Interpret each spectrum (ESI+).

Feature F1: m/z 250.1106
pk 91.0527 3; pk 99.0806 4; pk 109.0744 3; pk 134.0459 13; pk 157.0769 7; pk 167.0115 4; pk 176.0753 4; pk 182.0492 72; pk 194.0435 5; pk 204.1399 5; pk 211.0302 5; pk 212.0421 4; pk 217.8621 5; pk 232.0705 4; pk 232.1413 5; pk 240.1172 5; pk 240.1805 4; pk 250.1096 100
Ion formula probably C11H16N5S+. (p = 0.63). tR 4.6 min.
Peaks: 250.1096 C11H16N5S+ (precursor); 182.0492 C6H8N5S+; 134.0459 C5H4N5+; 109.0744 C6H9N2+; 91.0527 C7H7+
Candidates for C11H15N5S [M+H]+, with the chance of each: N-(3-methylbut-2-enyl)-2-methylsulfanyl-7H-purin-6-amine, CSc1nc(NCC=C(C)C)c2[nH]cnc2n1: 0.18; none of these: 0.82

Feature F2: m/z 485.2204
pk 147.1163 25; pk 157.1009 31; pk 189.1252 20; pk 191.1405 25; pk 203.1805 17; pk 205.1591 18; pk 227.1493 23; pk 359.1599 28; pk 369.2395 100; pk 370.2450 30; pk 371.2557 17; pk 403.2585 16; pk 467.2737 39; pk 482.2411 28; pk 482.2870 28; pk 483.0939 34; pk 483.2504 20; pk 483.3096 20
Ion formula probably C24H37O8S+. This scan alone may not settle the call. Much of the strong signal is not assigned to this ion. tR 4.7 min.

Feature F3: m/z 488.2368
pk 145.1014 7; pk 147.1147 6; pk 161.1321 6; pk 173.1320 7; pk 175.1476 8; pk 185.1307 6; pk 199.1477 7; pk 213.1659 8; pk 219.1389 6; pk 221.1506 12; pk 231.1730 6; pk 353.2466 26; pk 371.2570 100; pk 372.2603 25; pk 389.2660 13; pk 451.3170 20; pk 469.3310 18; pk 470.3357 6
Fragments with one fitting formula: 173.1320 C13H17+, 161.1321 C12H17+, 145.1014 C11H13+. tR 4.8 min.

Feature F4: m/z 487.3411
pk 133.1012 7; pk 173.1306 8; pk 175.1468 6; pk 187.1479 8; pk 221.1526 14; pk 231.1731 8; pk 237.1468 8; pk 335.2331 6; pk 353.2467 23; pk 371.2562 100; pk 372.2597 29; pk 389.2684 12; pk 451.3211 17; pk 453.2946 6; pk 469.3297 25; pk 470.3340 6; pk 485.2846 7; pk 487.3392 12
Ion formula probably C30H47O5+. This scan alone may not settle the call. (p = 0.73). tR 4.8 min.
Peaks: 487.3392 C30H47O5+ (precursor); 469.3297 C30H45O4+; 453.2946 C29H41O4+; 451.3211 C30H43O3+; 389.2684 C24H37O4+; 371.2562 C24H35O3+; 353.2467 C24H33O2+; 237.1468 C14H21O3+; 231.1731 C16H23O+; 221.1526 C14H21O2+; 187.1479 C14H19+; 175.1468 C13H19+; 173.1306 C13H17+; 133.1012 C10H13+

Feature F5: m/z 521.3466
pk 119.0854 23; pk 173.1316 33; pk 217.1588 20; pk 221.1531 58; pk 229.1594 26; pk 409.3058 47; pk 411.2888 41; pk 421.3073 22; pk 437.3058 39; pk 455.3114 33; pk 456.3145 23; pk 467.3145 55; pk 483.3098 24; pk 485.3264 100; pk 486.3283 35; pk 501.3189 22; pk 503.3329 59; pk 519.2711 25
Likely formula C30H48O7 ([M+H]+, ion C30H49O7+). (p = 0.81). tR 4.9 min.
Peaks: 503.3329 C30H47O6+; 485.3264 C30H45O5+; 467.3145 C30H43O4+; 455.3114 C29H43O4+; 437.3058 C29H41O3+; 421.3073 C29H41O2+; 411.2888 C27H39O3+; 409.3058 C28H41O2+; 229.1594 C16H21O+; 221.1531 C14H21O2+; 217.1588 C15H21O+; 173.1316 C13H17+; 119.0854 C9H11+
Candidates for C30H48O7 [M+H]+, with the chance of each: Platicodigenin, CC1(C)CCC2(C(=O)O)C(O)CC3(C)C(=CCC4C5(C)CC(O)C(O)C(CO)(CO)C5CCC43C)C2C1: 0.21; CC1CCC23CCC4(C)C5(C)CCC6C(C)(CC(O)C(O)C6(CO)CO)C5CC(O)C4(OC2=O)C3C1C: 0.03; none of these: 0.76

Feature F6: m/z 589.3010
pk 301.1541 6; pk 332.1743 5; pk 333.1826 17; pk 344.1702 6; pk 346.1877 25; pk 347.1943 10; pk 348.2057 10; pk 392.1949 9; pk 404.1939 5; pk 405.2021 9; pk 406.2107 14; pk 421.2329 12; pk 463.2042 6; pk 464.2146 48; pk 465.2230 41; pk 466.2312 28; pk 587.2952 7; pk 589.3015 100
Likely formula C33H40N4O6 ([M+H]+, ion C33H41N4O6+). Class: Tetrapyrroles and derivatives. (p = 0.84). tR 5.0 min.
Peaks: 589.3015 C33H41N4O6+ (precursor); 465.2230 C28H33O6+; 464.2146 C26H30N3O5+; 404.1939 C24H26N3O3+; 392.1949 C23H26N3O3+; 348.2057 C22H26N3O+; 347.1943 C19H27N2O4+; 346.1877 C22H24N3O+; 333.1826 C23H25O2+; 332.1743 C21H22N3O+; 301.1541 C17H21N2O3+
Candidates for C33H40N4O6 [M+H]+, with the chance of each: CC=C1C(=CC2=NC(=Cc3[nH]c(CC4NC(=O)C(CC)=C4C)c(C)c3CCC(=O)O)C(CCC(=O)O)=C2C)NC(=O)C1C (in silico): 0.13; none of these: 0.87

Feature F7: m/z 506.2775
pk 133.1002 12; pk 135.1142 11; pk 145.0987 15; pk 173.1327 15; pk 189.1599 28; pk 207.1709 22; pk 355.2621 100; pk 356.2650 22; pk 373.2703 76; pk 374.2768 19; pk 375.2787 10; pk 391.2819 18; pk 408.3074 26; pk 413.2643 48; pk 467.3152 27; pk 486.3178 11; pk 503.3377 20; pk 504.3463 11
Ion formula probably C24H44NO8S+. This scan alone may not settle the call. tR 5.0 min.

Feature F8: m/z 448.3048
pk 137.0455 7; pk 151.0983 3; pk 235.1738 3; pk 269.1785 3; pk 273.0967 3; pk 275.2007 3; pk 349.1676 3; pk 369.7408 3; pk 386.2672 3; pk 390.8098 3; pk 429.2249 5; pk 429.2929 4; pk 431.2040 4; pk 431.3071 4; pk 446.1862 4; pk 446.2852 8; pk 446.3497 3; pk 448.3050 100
Ion formula probably C26H42NO5+. This scan alone may not settle the call. tR 5.0 min.

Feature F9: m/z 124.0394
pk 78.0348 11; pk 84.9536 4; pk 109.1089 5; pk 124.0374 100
Likely Picolinic acid, O=C(O)c1ccccn1 (C6H5NO2, [M+H]+). (p = 0.76). tR 5.0 min.
Peaks: 124.0374 C6H6NO2+ (precursor); 78.0348 C5H4N+
Candidates for C6H5NO2 [M+H]+, with the chance of each: Picolinic acid, O=C(O)c1ccccn1: 0.76; none of these: 0.24

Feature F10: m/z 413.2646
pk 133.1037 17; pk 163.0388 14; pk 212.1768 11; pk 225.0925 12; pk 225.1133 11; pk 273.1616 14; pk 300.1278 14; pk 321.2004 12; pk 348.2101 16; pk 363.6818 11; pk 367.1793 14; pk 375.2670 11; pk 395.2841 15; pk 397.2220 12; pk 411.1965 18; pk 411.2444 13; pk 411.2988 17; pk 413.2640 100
Ion formula probably C24H38NaO4+. This scan alone may not settle the call. tR 5.1 min.

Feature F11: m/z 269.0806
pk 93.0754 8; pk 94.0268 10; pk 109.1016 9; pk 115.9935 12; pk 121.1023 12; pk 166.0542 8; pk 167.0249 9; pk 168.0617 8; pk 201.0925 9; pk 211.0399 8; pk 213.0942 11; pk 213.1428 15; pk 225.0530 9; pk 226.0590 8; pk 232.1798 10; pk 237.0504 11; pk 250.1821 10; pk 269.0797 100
Ion formula probably C16H13O4+. tR 5.1 min.

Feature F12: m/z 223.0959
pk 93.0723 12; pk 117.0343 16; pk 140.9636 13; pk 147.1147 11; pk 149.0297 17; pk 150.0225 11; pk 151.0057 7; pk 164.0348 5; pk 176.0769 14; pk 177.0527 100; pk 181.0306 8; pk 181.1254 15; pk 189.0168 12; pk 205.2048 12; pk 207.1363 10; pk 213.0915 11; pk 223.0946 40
Likely formula C12H14O4 ([M+H]+, ion C12H15O4+). tR 5.1 min.

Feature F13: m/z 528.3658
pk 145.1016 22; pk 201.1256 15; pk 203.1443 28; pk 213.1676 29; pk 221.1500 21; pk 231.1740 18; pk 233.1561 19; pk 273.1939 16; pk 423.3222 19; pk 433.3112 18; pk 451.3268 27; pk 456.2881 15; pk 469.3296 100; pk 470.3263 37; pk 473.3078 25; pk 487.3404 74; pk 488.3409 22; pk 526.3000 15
Ion formula probably C32H50NO5+. (p = 0.58). tR 5.1 min.
Peaks: 487.3404 C30H47O5+; 470.3263 C29H44NO4+; 469.3296 C30H45O4+; 433.3112 C30H41O2+; 423.3222 C29H43O2+; 231.1740 C16H23O+; 201.1256 C14H17O+; 145.1016 C11H13+

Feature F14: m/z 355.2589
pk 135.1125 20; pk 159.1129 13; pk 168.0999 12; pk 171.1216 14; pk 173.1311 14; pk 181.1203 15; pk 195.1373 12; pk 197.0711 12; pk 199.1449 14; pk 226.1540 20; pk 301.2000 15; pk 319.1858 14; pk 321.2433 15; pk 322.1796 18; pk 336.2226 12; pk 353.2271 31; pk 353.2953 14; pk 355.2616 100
Ion formula probably C24H35O2+. This scan alone may not settle the call. Much of the strong signal is not assigned to this ion. tR 5.1 min.

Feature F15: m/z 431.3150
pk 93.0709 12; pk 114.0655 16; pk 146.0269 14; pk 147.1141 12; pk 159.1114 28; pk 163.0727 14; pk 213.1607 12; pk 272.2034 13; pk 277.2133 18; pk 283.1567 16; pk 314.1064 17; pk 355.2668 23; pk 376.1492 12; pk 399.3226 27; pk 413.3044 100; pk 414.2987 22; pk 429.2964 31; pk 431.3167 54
Composition C27H43O4+; not identified further. This scan alone may not settle the call. tR 5.1 min.

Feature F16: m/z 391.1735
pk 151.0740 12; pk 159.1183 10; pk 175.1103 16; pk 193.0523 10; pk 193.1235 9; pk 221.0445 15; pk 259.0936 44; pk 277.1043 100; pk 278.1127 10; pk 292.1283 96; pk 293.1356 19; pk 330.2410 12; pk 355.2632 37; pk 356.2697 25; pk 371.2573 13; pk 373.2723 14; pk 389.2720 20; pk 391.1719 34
Ion formula probably C21H27O7+. (p = 0.61). tR 5.1 min.
Peaks: 391.1719 C21H27O7+ (precursor); 293.1356 C16H21O5+; 277.1043 C15H17O5+; 259.0936 C15H15O4+; 221.0445 C11H9O5+; 175.1103 C12H15O+; 151.0740 C9H11O2+
Candidates for C21H26O7 [M+H]+, with the chance of each: Nudaphantin, C=C(C)C(=O)OC1CC2=CC(CC3(C)OC3C3OC(=O)C(=C)C13)OC2OCC: 0.20; none of these: 0.80

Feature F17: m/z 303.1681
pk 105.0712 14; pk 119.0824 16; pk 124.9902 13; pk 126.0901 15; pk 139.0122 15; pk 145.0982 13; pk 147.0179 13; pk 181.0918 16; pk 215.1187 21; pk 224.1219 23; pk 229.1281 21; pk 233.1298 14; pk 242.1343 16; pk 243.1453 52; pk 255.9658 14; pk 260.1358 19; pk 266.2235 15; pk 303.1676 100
Ion formula probably C17H23N2O3+. This scan alone may not settle the call. tR 5.2 min.

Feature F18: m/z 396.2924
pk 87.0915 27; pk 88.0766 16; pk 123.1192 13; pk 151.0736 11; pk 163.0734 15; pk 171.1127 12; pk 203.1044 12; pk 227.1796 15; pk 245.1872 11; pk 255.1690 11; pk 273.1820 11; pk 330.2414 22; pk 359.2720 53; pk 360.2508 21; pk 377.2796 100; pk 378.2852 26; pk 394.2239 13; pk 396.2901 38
Fragments with one fitting formula: 88.0766 C4H10NO+, 87.0915 C4H11N2+. tR 5.2 min.

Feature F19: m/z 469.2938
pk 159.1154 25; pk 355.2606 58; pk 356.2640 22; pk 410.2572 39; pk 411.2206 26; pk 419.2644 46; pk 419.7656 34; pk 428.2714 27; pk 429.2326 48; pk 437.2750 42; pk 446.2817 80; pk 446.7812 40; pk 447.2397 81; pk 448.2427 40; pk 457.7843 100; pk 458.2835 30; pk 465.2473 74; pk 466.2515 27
No annotation. tR 5.2 min.

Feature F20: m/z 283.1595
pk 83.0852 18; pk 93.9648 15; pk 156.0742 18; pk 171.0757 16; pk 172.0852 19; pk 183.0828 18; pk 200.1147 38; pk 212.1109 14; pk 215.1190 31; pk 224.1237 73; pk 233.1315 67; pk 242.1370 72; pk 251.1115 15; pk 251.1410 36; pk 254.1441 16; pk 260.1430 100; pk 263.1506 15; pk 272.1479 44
Ion formula probably C12H24N2NaO4+. This scan alone may not settle the call. Much of the strong signal is not assigned to this ion. tR 5.3 min.

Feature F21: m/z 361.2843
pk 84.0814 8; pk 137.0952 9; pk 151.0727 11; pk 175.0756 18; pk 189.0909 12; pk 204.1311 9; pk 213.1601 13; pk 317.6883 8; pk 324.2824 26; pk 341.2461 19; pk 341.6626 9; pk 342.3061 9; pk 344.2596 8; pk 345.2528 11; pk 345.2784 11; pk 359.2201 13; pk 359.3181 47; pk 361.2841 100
Mass differences fit NH3 to 344.2596. Fragments with one fitting formula: 84.0814 C5H10N+. Often a marker: 84.0814 (lysine or pipecolate immonium); isomers are possible. tR 5.4 min.

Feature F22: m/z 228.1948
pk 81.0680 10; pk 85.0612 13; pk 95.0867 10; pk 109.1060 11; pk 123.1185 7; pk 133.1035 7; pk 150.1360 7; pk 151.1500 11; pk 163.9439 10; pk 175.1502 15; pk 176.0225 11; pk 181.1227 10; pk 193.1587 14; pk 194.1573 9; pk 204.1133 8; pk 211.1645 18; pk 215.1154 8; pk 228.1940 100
Composition C13H26NO2+; not identified further. tR 5.4 min.

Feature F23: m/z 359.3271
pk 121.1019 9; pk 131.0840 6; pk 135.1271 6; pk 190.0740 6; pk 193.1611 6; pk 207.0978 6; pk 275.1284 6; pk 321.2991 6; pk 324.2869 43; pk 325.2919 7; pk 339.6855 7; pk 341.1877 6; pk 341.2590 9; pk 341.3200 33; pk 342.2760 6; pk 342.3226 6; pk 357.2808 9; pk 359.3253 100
Ion formula probably C20H43N2O3+. This scan alone may not settle the call. tR 5.4 min.

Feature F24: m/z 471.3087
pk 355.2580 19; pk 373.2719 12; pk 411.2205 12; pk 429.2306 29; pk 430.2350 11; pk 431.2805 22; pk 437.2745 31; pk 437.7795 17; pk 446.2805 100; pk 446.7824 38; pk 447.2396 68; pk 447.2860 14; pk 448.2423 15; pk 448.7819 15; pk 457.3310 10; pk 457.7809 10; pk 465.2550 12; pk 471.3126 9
Ion formula probably C29H43O5+. This scan alone may not settle the call. Much of the strong signal is not assigned to this ion. tR 5.4 min.

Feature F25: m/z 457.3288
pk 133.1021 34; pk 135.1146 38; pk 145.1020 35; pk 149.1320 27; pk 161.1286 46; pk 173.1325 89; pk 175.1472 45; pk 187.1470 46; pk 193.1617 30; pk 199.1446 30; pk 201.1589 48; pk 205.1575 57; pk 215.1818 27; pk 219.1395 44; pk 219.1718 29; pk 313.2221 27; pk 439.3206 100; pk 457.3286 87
Likely formula C29H44O4 ([M+H]+, ion C29H45O4+). (p = 0.73). tR 5.4 min.
Peaks: 457.3286 C29H45O4+ (precursor); 439.3206 C29H43O3+; 219.1718 C15H23O+; 205.1575 C14H21O+; 187.1470 C14H19+; 175.1472 C13H19+; 173.1325 C13H17+; 149.1320 C11H17+; 145.1020 C11H13+; 135.1146 C10H15+; 133.1021 C10H13+

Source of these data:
Species: Mus musculus
Acquired on: maXis
Treatment: normal chow diet
Extract: ethanol-water (9:1)
Material: feces
Time: 2 months
Method: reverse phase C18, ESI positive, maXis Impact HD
Strain: C57Bl/6
Antibiotics: none
Title: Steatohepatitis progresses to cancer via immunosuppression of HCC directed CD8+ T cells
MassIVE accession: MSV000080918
